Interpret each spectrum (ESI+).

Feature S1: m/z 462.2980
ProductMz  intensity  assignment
55.0548  6  C4H7+
56.0501  5  C3H6N+
67.0547  17  C5H7+
69.0703  11  C5H9+
70.0655  10  C4H8N+
79.0545  7  C6H7+
81.0701  24  C6H9+
82.0654  4
83.0858  5  C6H11+
84.0810  9  C5H10N+
93.0701  12  C7H9+
95.0856  24  C7H11+
98.9843  7  H4O4P+
105.0701  5  C8H9+
107.0856  8  C8H11+
109.1014  11  C8H13+
119.0856  5  C9H11+
121.1013  13  C9H13+
133.1014  4  C10H13+
135.1171  8  C10H15+
142.0265  5  C2H9NO4P+
147.1171  4  C11H15+
155.0106  7  C3H8O5P+
161.1328  4
173.0209  4  C3H10O6P+
178.1591  4
180.1749  5  C12H22N+
247.2428  5  C18H31+
290.2842  86  C20H36N+ (C3H9O6P lost)
291.2873  8
308.2947  100  C20H38NO+ (C3H7O5P lost)
309.2979  9
388.2616  11  C20H39NO4P+ (C3H6O2 lost)
444.2879  44  C23H43NO5P+ (H2O lost)
445.2917  5
462.2986  43  C23H45NO6P+ (precursor)
Best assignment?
Probably LPE O-18:3, C23H44NO6P, as [M+H]+. Elutes at 6.2 min.

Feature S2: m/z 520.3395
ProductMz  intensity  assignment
60.0813  6  C3H10N+
86.0966  22  C5H12N+
104.1071  84  C5H14NO+
125.0000  7  C2H6O4P+
146.9820  4
184.0736  100  C5H15NO4P+
502.3293  4
520.3400  7  C26H51NO7P+ (precursor)
What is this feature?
Likely formula C26H50NO7P ([M+H]+, ion C26H51NO7P+). Elutes at 6.1 min.

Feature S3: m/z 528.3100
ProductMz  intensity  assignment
55.0548  2
62.0605  21  C2H8NO+
67.0547  9  C5H7+
79.0546  7  C6H7+
81.0702  10  C6H9+
86.0966  28  C5H12N+
91.0543  10  C7H7+
93.0701  11  C7H9+
95.0857  12  C7H11+
98.9843  4
104.1071  100  C5H14NO+
105.0701  6  C8H9+
107.0858  7  C8H11+
109.1015  4
117.0699  7  C9H9+
119.0859  7  C9H11+
121.1010  4  C9H13+
131.0855  6  C10H11+
133.1011  4  C10H13+
135.1165  2
145.1017  4
146.9822  5
159.1165  2
173.1329  2
184.0734  9  C5H15NO4P+
356.2956  5  C24H38NO+ (C3H9O6P lost)
387.2895  29  C25H39O3+ (C2H8NO4P lost)
469.2700  38  C25H42O6P+ (C2H5NO lost)
Identity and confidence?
Best ion formula, uncertain: C27H47NO7P+. Elutes at 6.1 min.

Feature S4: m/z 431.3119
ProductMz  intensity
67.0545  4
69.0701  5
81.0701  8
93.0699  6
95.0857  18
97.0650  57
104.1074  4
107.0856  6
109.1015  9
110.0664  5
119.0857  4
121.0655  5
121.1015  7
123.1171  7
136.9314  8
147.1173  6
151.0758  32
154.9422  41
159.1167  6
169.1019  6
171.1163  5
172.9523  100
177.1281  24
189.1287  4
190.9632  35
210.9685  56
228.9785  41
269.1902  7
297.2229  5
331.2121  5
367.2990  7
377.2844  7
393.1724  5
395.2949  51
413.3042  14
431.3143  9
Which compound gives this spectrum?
Composition C22H43N2O6+; not identified further. This scan alone may not settle the call. Much of the strong signal is not assigned to this ion. Elutes at 6.2 min.

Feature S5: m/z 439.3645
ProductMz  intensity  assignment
55.0548  1
60.0562  6
67.0547  2  C5H7+
69.0704  2  C5H9+
70.0655  27  C4H8N+
71.0496  2  C4H7O+
72.0812  2  C4H10N+
81.0702  2  C6H9+
83.0858  2  C6H11+
88.0758  1
93.0701  1
95.0856  2  C7H11+
97.0761  2  C5H9N2+
97.1015  2  C7H13+
109.1013  2  C8H13+
111.1169  1
112.0871  13  C5H10N3+
113.0711  3  C5H9N2O+
114.1028  3  C5H12N3+
115.0868  12  C5H11N2O+
116.0708  19  C5H10NO2+
121.1015  2  C9H13+
130.0978  3  C5H12N3O+
135.1171  2  C10H15+
157.1085  1
158.0927  40  C6H12N3O2+
175.1192  21  C6H15N4O2+
379.3307  3  C23H43N2O2+ (CH4N2O lost)
380.3164  10  C23H42NO3+ (CH5N3 lost)
381.3217  1
421.3535  1
422.3381  9  C24H44N3O3+ (NH3 lost)
423.3386  1
439.3650  100  C24H47N4O3+ (precursor)
Annotation?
A weak lead: FA 18:1 amide of arginine, C24H46N4O3, [M+H]+. Elutes at 6.2 min.

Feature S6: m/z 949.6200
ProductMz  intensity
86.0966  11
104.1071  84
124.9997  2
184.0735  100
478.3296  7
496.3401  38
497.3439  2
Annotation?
By mass alone: 104.1071 C5H14NO+, 86.0966 C5H12N+. Commonly read as 104.1071 (choline), though other structures fit. No formula scored well. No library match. Elutes at 6.2 min.

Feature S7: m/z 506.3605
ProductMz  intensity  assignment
60.0813  4
86.0966  12  C5H12N+
104.1071  100  C5H14NO+
125.0001  7  C2H6O4P+
184.0736  15  C5H15NO4P+
226.9404  2
364.2939  2
506.3612  8  C26H53NO6P+ (precursor)
What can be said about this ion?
Probably LPC O-18:2, C26H52NO6P, as [M+H]+. Elutes at 6.2 min.

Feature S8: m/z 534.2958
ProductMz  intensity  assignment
63.9571  3
73.9652  4
86.0966  39  C5H12N+
104.1071  43  C5H14NO+
162.9561  10  C2H5KO4P+
172.9520  5
184.0738  100
431.5155  4
438.7005  4
449.1982  7
475.2209  8  C21H41KO7P+ (C3H9N lost)
Best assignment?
A weak lead: LPC 16:0, C24H50NO7P, [M+K]+. Elutes at 6.2 min.

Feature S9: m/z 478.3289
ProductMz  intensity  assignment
55.0547  4
57.0702  6  C4H9+
62.0605  20  C2H8NO+
67.0547  7  C5H7+
69.0702  6  C5H9+
71.0733  7
71.0860  7  C5H11+
81.0702  14  C6H9+
83.0857  6  C6H11+
85.1013  6  C6H13+
86.0966  100  C5H12N+
93.0699  2
95.0857  14  C7H11+
97.1012  2
98.9842  2
104.1068  7  C5H14NO+
107.0853  2
109.1013  7  C8H13+
121.1014  2
122.0271  6
123.1168  4
125.0000  25  C2H6O4P+
155.0107  2
163.0157  30  C5H8O4P+
181.0261  5  C5H10O5P+
184.0737  11  C5H15NO4P+
241.0319  4
283.2633  4
306.2796  6  C20H36NO+ (C4H13O5P lost)
337.2741  44  C21H37O3+ (C3H12NO3P lost)
338.2784  7
419.2583  11
478.3296  99  C24H49NO6P+ (precursor)
Annotation?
Probably LPC 16:0, C24H50NO7P, as [M+H-H2O]+. Elutes at 6.1 min.

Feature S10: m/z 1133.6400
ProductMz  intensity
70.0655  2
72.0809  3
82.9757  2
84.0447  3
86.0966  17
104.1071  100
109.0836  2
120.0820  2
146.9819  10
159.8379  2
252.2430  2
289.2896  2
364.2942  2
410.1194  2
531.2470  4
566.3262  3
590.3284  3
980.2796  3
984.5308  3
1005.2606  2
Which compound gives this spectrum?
By mass alone: 104.1071 C5H14NO+, 86.0966 C5H12N+. Commonly read as 104.1071 (choline), 86.0966 (leucine or isoleucine immonium), though other structures fit. No formula scored well. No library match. Elutes at 6.1 min.

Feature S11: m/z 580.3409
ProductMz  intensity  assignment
67.0546  6  C5H7+
69.0703  13  C5H9+
76.0219  52  C2H6NS+
79.0545  3
81.0701  57  C6H9+
83.0857  3
84.0448  2
86.0967  17  C5H12N+
93.0702  9  C7H9+
95.0856  30  C7H11+
104.1071  55  C5H14NO+
105.0699  2
107.0856  11  C8H11+
109.1012  15  C8H13+
116.0165  14  C4H6NOS+
119.0856  3
121.1013  16  C9H13+
123.1169  9  C9H15+
130.0501  10  C5H8NO3+
135.1170  8  C10H15+
137.1325  8  C10H17+
144.0119  17  C5H6NO2S+
149.1329  12  C11H17+
162.0221  72  C5H8NO3S+
163.1488  2
170.0270  3
179.0488  100
184.0739  7
198.9688  11
215.0500  2
233.0593  23
291.0637  2
308.0907  20  C10H18N3O6S+
447.3477  3
Identity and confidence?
Tentatively CC(C)=CCCC(C)=CCCC(C)=CCCC(C)=CCSCC(NC(=O)CCC(N)C(=O)O)C(=O)NCC(=O)O or a related isomer (C30H49N3O6S, [M+H]+). Elutes at 6.1 min.
Candidates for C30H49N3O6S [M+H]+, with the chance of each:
CC(C)=CCCC(C)=CCCC(C)=CCCC(C)=CCSCC(NC(=O)CCC(N)C(=O)O)C(=O)NCC(=O)O, p=53%
CC(C)=CCCC(C)=CCCC(C)=CCCC(C)=CCNC(CCC(=O)NC(CS)C(=O)NCC(=O)O)C(=O)O, p=8%
other, p=39%

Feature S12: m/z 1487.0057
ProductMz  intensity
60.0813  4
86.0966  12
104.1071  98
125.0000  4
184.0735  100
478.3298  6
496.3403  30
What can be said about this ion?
By mass alone: 104.1071 C5H14NO+, 86.0966 C5H12N+. Commonly read as 104.1071 (choline), though other structures fit. No formula scored well. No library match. Elutes at 6.2 min.

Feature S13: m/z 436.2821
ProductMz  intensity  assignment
54.0454  2
57.0704  13  C4H9+
67.0547  5  C5H7+
69.0704  3
71.0859  15  C5H11+
81.0704  4
83.0857  7  C6H11+
85.1014  5  C6H13+
95.0859  6  C7H11+
98.9845  18  H4O4P+
109.1015  6  C8H13+
137.0000  6  C3H6O4P+
155.0107  100  C3H8O5P+
239.2367  4
264.2692  14  C18H34N+ (C3H9O6P lost)
282.2798  48  C18H36NO+ (C3H7O5P lost)
304.0909  4
313.2740  12  C19H37O3+ (C2H6NO3P lost)
393.2394  24  C19H38O6P+ (C2H5N lost)
418.2718  4
436.2832  6  C21H43NO6P+ (precursor)
Annotation?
Probably LPE 16:0, C21H44NO7P, as [M+H-H2O]+. Elutes at 6.2 min.

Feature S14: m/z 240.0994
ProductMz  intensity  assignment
57.0704  2
71.0733  2
71.0860  2
81.0700  2
86.0966  60  C5H12N+ (C3H7O5P lost)
95.0856  2
98.9841  2
125.0000  68  C2H6O4P+ (C6H13NO lost)
181.0262  44  C5H10O5P+ (C3H9N lost)
182.0294  1
184.0735  6  C5H15NO4P+ (C3H4O lost)
240.0998  100  C8H19NO5P+ (precursor)
Best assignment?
Tentatively C[N+](C)(C)CCOP(=O)(O)OCCC=O or a related isomer (C8H19NO5P, [M]+). Elutes at 6.1 min.
Candidates, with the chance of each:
Glycero-3-phosphocholine, C[N+](C)(C)CCOP(=O)([O-])OCC(O)CO as [M+H-H2O]+, p=30%
C[N+](C)(C)CCOP(=O)(O)OCCC=O as [M]+, p=21%
C[N+](C)(C)CCOP(=O)([O-])OCC1CO1 as [M+H]+, p=6%
2-oxopropyl 2-(trimethylazaniumyl)ethyl phosphate, CC(=O)COP(=O)([O-])OCC[N+](C)(C)C as [M]+, p=6%
other, p=37%

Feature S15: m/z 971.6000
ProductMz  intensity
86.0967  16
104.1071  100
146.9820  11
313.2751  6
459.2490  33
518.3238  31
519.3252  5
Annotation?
By mass alone: 104.1071 C5H14NO+, 86.0967 C5H12N+. Commonly read as 104.1071 (choline), 86.0967 (leucine or isoleucine immonium), though other structures fit. No formula scored well. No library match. Elutes at 6.2 min.

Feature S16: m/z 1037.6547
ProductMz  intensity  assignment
70.0657  3
84.0812  3
86.0966  37  C5H12N+
104.1071  100  C5H14NO+
146.9821  53  C2H5NaO4P+
184.0733  6
313.2741  16
459.2487  17
483.2492  16
518.3231  20
519.3253  3
542.3224  16
Which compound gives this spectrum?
A weak lead: LPC 17:1 or its isomer PC O-17:1, C25H50NO7P, [2M+Na]+. This ion alone may not settle the call. Elutes at 6.1 min.

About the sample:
Sample origin: Mus musculus
Acquired on: Q Exactive
This injection: extract: methanol-water (1:1); method: reverse phase C18, positive ESI, Q Exactive; material: jejunum
Data set: ABX 3D Mouse Plates 1-16
Tags: 3DMouse
